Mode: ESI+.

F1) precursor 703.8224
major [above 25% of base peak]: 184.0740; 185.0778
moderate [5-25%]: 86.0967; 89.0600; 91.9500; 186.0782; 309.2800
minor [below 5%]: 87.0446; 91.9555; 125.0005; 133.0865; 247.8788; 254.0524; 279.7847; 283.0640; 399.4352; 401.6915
Low-mass fragments fit 89.0600 C4H9O2+, 86.0967 C5H12N+. The spectrum may be mixed. Elutes at 442 s. CE 27.5.

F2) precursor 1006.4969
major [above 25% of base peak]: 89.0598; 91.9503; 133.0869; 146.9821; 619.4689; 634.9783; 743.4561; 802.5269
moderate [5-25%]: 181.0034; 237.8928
Low-mass fragments fit 133.0869 C6H13O3+, 89.0598 C4H9O2+. Elutes at 451 s. CE 27.5.

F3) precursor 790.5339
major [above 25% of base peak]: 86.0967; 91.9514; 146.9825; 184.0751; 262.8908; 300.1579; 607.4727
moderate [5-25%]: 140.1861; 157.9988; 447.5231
Composition C43H78NNaO8P+; not identified further. Class: Glycerophospholipids. Elutes at 442 s. CE 27.5.
Assigned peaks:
157.9988 C3H6NNaO3P+
146.9825 C2H5NaO4P+
86.0967 C5H12N+

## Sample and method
Source: Mus musculus
Acquired on: Thermo Q Exactive Orbitrap
Sample metadata: treatment: vehicle; material: blood plasma; medium: control diet; chromatography: Reversed phase; Thermo Acclaim C30 (150 x 2.1mm,3um); diet: ctrl; sample source: Plasma
Data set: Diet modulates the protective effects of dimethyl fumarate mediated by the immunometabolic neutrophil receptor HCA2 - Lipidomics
